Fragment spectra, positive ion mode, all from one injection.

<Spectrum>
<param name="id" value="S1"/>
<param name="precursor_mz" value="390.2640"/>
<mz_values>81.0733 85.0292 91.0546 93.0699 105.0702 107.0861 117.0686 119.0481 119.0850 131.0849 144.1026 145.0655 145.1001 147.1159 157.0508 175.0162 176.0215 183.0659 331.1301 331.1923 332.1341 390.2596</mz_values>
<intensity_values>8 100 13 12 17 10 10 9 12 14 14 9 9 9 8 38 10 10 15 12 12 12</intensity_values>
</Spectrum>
Ion C23H36NO4+, likely [M+H]+ of C23H35NO4; structure open. Class: Fatty Acyls. Estimated probability 0.72. Eluted at 5.7 min.
Fragment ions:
85.0292 = C4H5O2+
91.0546 = C7H7+
93.0699 = C7H9+
105.0702 = C8H9+
107.0861 = C8H11+
119.0850 = C9H11+
131.0849 = C10H11+
144.1026 = C7H14NO2+
145.0655 = C10H9O+
183.0659 = C9H11O4+
390.2596 = precursor

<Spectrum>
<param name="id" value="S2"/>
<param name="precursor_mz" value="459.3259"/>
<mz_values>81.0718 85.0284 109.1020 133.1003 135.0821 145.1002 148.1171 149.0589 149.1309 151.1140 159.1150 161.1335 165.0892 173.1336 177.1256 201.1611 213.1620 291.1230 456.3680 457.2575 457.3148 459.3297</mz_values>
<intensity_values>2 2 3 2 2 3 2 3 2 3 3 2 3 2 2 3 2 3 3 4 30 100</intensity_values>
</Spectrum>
Small ions: 85.0284 C4H5O2+. Formula: undetermined. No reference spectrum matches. Eluted at 5.7 min.

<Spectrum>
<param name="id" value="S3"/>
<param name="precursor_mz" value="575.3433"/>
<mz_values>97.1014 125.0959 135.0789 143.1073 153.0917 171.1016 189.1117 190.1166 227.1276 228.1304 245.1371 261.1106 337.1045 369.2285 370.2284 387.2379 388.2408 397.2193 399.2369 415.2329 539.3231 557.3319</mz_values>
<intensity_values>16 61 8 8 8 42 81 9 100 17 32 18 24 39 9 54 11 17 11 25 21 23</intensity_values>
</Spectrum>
Ion formula probably C29H51O11+. Eluted at 5.8 min.
Fragment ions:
97.1014 = C7H13+
125.0959 = C8H13O+
143.1073 = C8H15O2+
153.0917 = C9H13O2+
171.1016 = C9H15O3+
189.1117 = C9H17O4+
227.1276 = C12H19O4+
369.2285 = C20H33O6+
387.2379 = C20H35O7+ (C9H16O4 lost)
399.2369 = C21H35O7+ (C8H16O4 lost)
415.2329 = C21H35O8+ (C8H16O3 lost)
539.3231 = C29H47O9+ (2 H2O lost)
557.3319 = C29H49O10+ (H2O lost)

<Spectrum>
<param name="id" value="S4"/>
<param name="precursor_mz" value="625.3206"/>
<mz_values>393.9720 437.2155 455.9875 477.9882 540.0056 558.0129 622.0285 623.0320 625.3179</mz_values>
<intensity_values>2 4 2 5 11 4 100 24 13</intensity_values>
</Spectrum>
Ion formula probably C30H50NaO12+. This scan alone may not settle the call. Much of the strong signal is not assigned to this ion. Eluted at 5.9 min.

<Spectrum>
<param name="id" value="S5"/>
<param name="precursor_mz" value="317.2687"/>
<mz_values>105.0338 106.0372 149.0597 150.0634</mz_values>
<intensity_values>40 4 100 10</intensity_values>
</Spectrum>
Ion C18H37O4+, likely [M+H]+ of C18H36O4; structure open. Eluted at 6.2 min.

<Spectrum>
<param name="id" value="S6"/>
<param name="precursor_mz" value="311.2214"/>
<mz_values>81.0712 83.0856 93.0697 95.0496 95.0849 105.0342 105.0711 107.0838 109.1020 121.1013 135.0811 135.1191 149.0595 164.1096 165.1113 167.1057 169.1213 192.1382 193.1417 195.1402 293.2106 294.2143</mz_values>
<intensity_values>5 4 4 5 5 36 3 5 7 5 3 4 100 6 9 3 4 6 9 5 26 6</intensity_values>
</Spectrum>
Ion C18H31O4+, likely [M+H]+ of C18H30O4; structure open. Estimated probability 0.87. Eluted at 6.3 min.
Fragment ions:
83.0856 = C6H11+
95.0496 = C6H7O+
95.0849 = C7H11+
105.0342 = C7H5O+
109.1020 = C8H13+
121.1013 = C9H13+ (C9H18O4 lost)
149.0595 = C9H9O2+ (C9H22O2 lost)
293.2106 = C18H29O3+ (H2O lost)

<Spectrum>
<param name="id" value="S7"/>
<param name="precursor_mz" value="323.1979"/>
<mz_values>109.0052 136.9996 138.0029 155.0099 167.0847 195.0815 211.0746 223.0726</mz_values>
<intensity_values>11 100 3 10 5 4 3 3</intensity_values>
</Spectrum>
[M+H]+ of C15H31O5P, probably butyl 3-dibutoxyphosphorylpropanoate, CCCCOC(=O)CCP(=O)(OCCCC)OCCCC. Class: Organic phosphonic acids and derivatives. Estimated probability 0.71. Eluted at 6.5 min.
Fragment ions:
109.0052 = C2H6O3P+
136.9996 = C3H6O4P+ (C12H26O lost)
155.0099 = C3H8O5P+ (C12H24 lost)
Ranked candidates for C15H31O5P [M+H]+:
butyl 3-dibutoxyphosphorylpropanoate, CCCCOC(=O)CCP(=O)(OCCCC)OCCCC: 0.71
something else: 0.29

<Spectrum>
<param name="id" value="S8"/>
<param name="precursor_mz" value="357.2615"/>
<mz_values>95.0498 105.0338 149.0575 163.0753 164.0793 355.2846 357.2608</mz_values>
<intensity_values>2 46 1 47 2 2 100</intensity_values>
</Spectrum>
Tentative formulas, best first: C18H38NaO5+ (score 0.24, explains 69%). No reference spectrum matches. Eluted at 6.6 min.

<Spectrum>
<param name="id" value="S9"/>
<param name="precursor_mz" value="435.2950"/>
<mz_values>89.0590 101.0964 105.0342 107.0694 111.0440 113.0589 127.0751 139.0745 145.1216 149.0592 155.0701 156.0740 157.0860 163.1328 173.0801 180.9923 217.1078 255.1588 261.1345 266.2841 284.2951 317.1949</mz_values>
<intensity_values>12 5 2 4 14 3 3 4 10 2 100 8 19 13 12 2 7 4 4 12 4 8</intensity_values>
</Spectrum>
[M+H]+ of C22H42O8, probably Bis[2-(2-butoxyethoxy)ethyl] hexandioate, CCCCOCCOCCOC(=O)CCCCC(=O)OCCOCCOCCCC. Estimated probability 0.74. Eluted at 6.7 min.
Fragment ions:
89.0590 = C4H9O2+
101.0964 = C6H13O+ (piece *CCOCCCC)
107.0694 = C4H11O3+
111.0440 = C6H7O2+
145.1216 = C8H17O2+ (piece *CCOCCOCCCC)
155.0701 = C8H11O3+
157.0860 = C8H13O3+
163.1328 = C8H19O3+ (piece *OCCOCCOCCCC)
173.0801 = C8H13O4+
217.1078 = C10H17O5+
Ranked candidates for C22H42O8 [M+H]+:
Bis[2-(2-butoxyethoxy)ethyl] hexandioate, CCCCOCCOCCOC(=O)CCCCC(=O)OCCOCCOCCCC: 0.74
bis[2-[2-(2-methylpropoxy)ethoxy]ethyl] hexanedioate, CC(C)COCCOCCOC(=O)CCCCC(=O)OCCOCCOCC(C)C: 0.05
something else: 0.21

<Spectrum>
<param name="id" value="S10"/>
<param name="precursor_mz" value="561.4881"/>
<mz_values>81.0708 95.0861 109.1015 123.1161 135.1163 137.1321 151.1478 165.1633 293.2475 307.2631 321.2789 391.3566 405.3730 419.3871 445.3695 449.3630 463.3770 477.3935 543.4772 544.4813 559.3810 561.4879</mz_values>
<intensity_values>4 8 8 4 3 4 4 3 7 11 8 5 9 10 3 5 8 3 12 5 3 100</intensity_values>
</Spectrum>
Ion formula probably C36H65O4+. Class: Fatty Acyls. Estimated probability 0.76. Eluted at 6.7 min.
Fragment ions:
81.0708 = C6H9+
95.0861 = C7H11+
109.1015 = C8H13+
123.1161 = C9H15+
135.1163 = C10H15+
137.1321 = C10H17+
151.1478 = C11H19+
165.1633 = C12H21+
293.2475 = C19H33O2+
307.2631 = C20H35O2+
321.2789 = C21H37O2+
391.3566 = C26H47O2+ (C10H18O2 lost)
405.3730 = C27H49O2+ (C9H16O2 lost)
445.3695 = C29H49O3+ (C7H16O lost)
449.3630 = C28H49O4+ (C8H16 lost)
477.3935 = C30H53O4+ (C6H12 lost)
543.4772 = C36H63O3+ (H2O lost)
561.4879 = precursor

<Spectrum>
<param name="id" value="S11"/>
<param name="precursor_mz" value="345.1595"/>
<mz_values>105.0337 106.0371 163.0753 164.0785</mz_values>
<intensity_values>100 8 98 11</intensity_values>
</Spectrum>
Tentative formulas, best first: C14H25N4O4S+ (score 0.15, explains 85%). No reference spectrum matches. Eluted at 6.8 min.

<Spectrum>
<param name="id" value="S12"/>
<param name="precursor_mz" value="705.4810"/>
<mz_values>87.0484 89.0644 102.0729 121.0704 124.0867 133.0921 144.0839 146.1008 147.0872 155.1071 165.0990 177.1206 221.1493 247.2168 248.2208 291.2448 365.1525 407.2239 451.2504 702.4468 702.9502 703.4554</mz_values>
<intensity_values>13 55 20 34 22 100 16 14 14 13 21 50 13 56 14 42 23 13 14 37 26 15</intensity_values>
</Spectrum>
Small ions: 155.1071 C9H15O2+, 124.0867 C6H10N3+. Formula: undetermined. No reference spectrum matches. Eluted at 7.0 min.

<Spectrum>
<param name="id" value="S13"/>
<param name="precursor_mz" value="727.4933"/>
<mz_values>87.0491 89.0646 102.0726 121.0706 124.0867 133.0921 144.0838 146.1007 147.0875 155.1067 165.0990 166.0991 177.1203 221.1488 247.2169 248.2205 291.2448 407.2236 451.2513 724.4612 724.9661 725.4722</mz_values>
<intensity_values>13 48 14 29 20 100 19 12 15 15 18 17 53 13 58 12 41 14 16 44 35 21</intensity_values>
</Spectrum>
Small ions: 155.1067 C9H15O2+, 124.0867 C6H10N3+. Formula: undetermined. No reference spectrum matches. Eluted at 7.0 min.

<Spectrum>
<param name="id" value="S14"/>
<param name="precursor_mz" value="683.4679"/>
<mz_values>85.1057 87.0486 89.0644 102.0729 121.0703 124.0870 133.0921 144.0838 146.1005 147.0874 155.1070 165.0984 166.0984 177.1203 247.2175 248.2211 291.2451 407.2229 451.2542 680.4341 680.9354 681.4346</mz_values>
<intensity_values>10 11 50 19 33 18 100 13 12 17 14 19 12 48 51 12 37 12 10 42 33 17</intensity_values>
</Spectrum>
Small ions: 155.1070 C9H15O2+, 124.0870 C6H10N3+. Formula: undetermined. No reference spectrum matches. Eluted at 7.0 min.

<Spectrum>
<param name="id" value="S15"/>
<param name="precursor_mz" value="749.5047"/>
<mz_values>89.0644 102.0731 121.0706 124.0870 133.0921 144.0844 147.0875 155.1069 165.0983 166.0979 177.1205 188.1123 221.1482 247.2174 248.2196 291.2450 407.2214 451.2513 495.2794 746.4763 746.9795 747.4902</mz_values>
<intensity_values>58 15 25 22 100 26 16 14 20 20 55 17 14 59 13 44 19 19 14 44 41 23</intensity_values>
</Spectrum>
Small ions: 166.0979 C8H12N3O+, 155.1069 C9H15O2+, 124.0870 C6H10N3+. Formula: undetermined. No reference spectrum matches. Eluted at 7.0 min.

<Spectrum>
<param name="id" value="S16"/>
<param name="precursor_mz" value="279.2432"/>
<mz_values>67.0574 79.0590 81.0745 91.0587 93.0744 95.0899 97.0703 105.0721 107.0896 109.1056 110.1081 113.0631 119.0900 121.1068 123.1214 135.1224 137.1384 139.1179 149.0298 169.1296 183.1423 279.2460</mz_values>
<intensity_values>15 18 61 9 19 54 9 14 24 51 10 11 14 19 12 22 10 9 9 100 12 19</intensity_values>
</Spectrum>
Formula: undetermined. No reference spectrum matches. Eluted at 7.1 min.

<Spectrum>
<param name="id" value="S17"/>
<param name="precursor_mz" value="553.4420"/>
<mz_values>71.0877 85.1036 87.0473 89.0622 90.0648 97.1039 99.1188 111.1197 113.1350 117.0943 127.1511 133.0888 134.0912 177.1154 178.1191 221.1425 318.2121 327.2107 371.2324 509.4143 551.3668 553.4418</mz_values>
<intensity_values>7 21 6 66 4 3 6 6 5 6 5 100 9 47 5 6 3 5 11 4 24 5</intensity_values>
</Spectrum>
Ion formula probably C28H61N2O8+. This ion alone may not settle the call. Estimated probability 0.68. Eluted at 7.3 min.
Fragment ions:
177.1154 = C11H15NO+•
553.4418 = precursor

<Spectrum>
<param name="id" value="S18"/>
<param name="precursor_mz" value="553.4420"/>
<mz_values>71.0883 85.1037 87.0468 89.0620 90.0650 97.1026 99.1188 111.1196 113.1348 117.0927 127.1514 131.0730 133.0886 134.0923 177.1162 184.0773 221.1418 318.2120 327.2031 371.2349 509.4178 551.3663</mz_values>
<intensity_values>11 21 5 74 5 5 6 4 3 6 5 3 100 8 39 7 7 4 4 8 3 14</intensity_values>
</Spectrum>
Ion formula probably C28H61N2O8+. This ion alone may not settle the call. Eluted at 7.3 min.

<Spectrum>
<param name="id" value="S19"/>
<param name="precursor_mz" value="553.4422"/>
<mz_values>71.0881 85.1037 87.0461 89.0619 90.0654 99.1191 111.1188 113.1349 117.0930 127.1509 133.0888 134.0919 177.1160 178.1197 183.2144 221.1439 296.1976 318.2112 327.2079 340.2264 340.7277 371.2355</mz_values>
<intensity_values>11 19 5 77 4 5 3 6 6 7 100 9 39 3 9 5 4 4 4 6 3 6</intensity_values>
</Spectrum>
Ion formula probably C28H61N2O8+. This ion alone may not settle the call. Estimated probability 0.65. Eluted at 7.5 min.
Fragment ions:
177.1160 = C11H15NO+•

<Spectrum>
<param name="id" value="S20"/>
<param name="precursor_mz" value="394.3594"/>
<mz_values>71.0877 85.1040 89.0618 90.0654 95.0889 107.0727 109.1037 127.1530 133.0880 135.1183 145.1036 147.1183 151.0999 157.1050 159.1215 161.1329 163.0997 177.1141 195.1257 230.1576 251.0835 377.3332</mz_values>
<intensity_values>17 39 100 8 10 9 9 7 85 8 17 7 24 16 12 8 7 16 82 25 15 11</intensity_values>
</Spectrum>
Precursor loses NH3 to 377.3332. Small ions: 161.1329 C12H17+. Formula: undetermined. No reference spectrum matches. Eluted at 7.6 min.

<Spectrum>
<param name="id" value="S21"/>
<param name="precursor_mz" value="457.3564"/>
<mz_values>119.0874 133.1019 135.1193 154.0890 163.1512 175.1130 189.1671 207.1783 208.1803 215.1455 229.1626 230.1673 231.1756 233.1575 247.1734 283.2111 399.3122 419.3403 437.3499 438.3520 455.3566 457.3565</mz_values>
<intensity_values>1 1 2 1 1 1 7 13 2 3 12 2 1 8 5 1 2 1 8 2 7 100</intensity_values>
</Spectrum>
Precursor loses HF to 437.3499. Small ions: 133.1019 C10H13+. Formula: undetermined. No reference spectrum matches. Eluted at 7.6 min.

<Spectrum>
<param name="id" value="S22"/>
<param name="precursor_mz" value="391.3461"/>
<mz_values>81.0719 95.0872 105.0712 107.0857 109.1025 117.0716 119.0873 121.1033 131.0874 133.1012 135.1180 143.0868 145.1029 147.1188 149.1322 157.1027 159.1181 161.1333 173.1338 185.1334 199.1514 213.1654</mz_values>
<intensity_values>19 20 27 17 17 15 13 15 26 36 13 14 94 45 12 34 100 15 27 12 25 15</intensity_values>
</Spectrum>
Small ions: 149.1322 C11H17+, 133.1012 C10H13+, 107.0857 C8H11+. Formula: undetermined. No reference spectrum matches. Eluted at 8.0 min.

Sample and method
Organism or sample type: Homo sapiens
Acquired on: maXis
Preparation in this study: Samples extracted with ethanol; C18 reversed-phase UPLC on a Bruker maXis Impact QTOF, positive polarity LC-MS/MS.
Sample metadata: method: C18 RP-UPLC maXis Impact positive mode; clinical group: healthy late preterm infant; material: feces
